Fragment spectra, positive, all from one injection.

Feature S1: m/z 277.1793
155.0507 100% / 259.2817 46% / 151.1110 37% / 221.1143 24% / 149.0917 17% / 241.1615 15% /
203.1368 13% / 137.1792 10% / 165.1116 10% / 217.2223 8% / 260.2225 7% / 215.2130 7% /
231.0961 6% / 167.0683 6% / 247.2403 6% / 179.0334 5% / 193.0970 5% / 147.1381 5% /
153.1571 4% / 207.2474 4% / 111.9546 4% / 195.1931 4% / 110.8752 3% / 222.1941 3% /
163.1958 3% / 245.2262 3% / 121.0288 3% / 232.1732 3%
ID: Tentative composition C17H25O3+. Much of the strong signal is not assigned to this ion. RT = 661 s

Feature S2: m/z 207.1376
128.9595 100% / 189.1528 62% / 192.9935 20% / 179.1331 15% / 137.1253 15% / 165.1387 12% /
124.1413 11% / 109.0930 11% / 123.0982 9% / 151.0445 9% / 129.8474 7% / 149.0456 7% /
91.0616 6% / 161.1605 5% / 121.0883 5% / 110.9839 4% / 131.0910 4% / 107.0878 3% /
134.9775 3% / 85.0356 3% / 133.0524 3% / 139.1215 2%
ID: Composition C13H19O2+; not identified further. A better scan would help confirm this. Much of the strong signal is not assigned to this ion. RT = 668 s

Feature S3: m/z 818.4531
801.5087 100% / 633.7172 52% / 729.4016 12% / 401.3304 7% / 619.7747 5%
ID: Tentative composition C40H68NO16+. A better scan would help confirm this. Much of the strong signal is not assigned to this ion. RT = 675 s

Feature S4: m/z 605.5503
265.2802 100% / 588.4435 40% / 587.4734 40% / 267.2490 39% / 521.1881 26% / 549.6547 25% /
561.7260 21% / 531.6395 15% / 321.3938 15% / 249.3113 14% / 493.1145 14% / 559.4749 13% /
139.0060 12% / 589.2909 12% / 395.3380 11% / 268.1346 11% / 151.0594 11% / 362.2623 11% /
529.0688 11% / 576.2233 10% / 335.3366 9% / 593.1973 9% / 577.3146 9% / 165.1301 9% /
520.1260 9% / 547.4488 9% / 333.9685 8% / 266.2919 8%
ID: Composition C39H73O4+; not identified further. A better scan would help confirm this. RT = 686 s

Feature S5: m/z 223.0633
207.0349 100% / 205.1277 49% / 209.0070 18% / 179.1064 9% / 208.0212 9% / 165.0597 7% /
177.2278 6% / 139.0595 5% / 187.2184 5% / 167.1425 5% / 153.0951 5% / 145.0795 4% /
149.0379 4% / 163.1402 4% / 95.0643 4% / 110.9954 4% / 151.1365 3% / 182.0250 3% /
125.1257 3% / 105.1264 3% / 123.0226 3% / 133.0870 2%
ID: Reads as siloxane background ion. A better scan would help confirm this. RT = 688 s

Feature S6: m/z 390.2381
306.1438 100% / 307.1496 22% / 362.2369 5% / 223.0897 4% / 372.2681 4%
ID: Ion C21H32N3O4+, likely [M+H]+ of C21H31N3O4; structure open. A better scan would help confirm this. RT = 691 s.
Fragment ions: 306.1438 C15H20N3O4+ loss of C6H12

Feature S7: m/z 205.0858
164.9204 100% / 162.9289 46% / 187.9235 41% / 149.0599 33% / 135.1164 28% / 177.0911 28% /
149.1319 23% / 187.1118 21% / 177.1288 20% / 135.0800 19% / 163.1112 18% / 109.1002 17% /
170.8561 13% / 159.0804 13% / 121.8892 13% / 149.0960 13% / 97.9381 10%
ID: Tentative composition C12H13O3+. This spectrum alone may not be enough to confirm it. RT = 695 s

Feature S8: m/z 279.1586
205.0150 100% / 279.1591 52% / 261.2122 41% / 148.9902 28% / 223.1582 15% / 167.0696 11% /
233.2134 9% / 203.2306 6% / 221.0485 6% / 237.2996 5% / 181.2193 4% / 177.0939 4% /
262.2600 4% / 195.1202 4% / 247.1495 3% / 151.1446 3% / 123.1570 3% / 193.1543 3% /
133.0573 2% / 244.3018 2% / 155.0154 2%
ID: Composition C16H23O4+; not identified further. A better scan would help confirm this. Much of the strong signal is not assigned to this ion. RT = 700 s

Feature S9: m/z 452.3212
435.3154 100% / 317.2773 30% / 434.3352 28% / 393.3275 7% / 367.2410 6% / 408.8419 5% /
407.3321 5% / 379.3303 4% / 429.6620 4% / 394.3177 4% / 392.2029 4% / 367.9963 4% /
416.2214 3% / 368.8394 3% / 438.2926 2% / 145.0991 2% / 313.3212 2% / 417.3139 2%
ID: Composition C22H46NO8+; not identified further. A better scan would help confirm this. RT = 703 s

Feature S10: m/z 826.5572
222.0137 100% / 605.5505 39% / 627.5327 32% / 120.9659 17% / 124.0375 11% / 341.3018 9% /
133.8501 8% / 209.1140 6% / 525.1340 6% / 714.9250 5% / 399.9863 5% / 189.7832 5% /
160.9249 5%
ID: Tentative composition C43H82NNaO10P+. RT = 706 s.
Ranked candidates for C43H82NO10P [M+Na]+: CCCCCCCCC=CCCCCCCCC(=O)OC(COC(=O)CCCCCCCCCCCCCCCCC)COP(=O)(O)OCCNCC(=O)O, p=0.07 | PT(18:0/18:1(9Z)), CCCCCCCCC=CCCCCCCCC(=O)OC(COC(=O)CCCCCCCCCCCCCCCCC)COP(=O)(O)OC(C)C(N)C(=O)O, p=0.06 | other, p=0.87
Fragment ions: 605.5505 C39H73O4+ | 222.0137 C4H10NNaO6P+ | 209.1140 C10H18NaO3+ | 124.0375 C4H7NNaO2+

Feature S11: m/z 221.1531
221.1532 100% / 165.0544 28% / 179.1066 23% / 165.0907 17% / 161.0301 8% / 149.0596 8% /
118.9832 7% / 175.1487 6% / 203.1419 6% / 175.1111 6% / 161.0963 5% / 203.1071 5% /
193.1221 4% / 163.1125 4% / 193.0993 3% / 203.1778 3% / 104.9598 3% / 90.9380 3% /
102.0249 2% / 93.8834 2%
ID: Tentative composition C14H21O2+. This spectrum alone may not be enough to confirm it. RT = 712 s.
Fragment ions: 221.1532 C14H21O2+ precursor | 203.1419 C14H19O+ loss of H2O | 193.1221 C12H17O2+ loss of C2H4 | 179.1066 C11H15O2+ loss of C3H6 | 175.1487 C13H19+ loss of CH2O2 | 175.1111 C12H15O+ loss of C2H6O | 165.0907 C10H13O2+ loss of C4H8 | 161.0963 C11H13O+ loss of C3H8O | 149.0596 C9H9O2+ loss of C5H12

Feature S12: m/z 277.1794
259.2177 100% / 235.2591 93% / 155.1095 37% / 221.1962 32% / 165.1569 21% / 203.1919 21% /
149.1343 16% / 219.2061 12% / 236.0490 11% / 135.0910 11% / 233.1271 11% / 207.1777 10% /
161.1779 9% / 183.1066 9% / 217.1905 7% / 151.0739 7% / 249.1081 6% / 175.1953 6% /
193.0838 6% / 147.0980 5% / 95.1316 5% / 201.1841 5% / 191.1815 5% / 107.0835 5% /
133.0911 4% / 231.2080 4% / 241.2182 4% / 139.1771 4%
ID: Composition C17H25O3+; not identified further. A better scan would help confirm this. Much of the strong signal is not assigned to this ion. RT = 720 s

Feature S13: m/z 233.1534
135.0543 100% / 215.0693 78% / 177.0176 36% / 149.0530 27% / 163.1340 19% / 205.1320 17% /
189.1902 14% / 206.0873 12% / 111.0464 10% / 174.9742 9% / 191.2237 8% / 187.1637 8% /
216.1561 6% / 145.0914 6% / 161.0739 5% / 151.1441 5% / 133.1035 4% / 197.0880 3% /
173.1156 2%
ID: Tentative composition C15H21O2+. A better scan would help confirm this. Much of the strong signal is not assigned to this ion. RT = 722 s

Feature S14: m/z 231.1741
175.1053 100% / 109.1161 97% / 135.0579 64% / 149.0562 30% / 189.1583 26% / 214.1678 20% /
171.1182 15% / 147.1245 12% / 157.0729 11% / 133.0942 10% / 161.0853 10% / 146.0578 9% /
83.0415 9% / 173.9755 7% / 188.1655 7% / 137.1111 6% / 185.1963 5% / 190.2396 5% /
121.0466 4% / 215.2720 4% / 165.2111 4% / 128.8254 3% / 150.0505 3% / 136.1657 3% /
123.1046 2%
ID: Composition C16H23O+; not identified further. A better scan would help confirm this. Much of the strong signal is not assigned to this ion. RT = 724 s

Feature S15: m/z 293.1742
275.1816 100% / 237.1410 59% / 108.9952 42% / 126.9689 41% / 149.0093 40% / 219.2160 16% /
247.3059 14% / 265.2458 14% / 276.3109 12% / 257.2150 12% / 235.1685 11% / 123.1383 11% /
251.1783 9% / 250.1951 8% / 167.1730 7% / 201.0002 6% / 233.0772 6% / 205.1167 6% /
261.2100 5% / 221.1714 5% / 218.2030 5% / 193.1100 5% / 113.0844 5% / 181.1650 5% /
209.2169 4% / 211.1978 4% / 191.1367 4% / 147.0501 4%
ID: Composition C17H25O4+; not identified further. A better scan would help confirm this. Much of the strong signal is not assigned to this ion. RT = 725 s

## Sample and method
Source: Homo sapiens
MS platform: LTQ Orbitrap Velos
Study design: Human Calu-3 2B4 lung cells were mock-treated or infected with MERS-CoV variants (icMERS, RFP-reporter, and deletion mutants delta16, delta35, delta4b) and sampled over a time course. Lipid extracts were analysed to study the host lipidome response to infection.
Time: 0 hours
Treatment: MERS-CoV delta35 mutant infection
Material: Calu-3 2B4 cells
Method: lipidomics, positive mode
Study: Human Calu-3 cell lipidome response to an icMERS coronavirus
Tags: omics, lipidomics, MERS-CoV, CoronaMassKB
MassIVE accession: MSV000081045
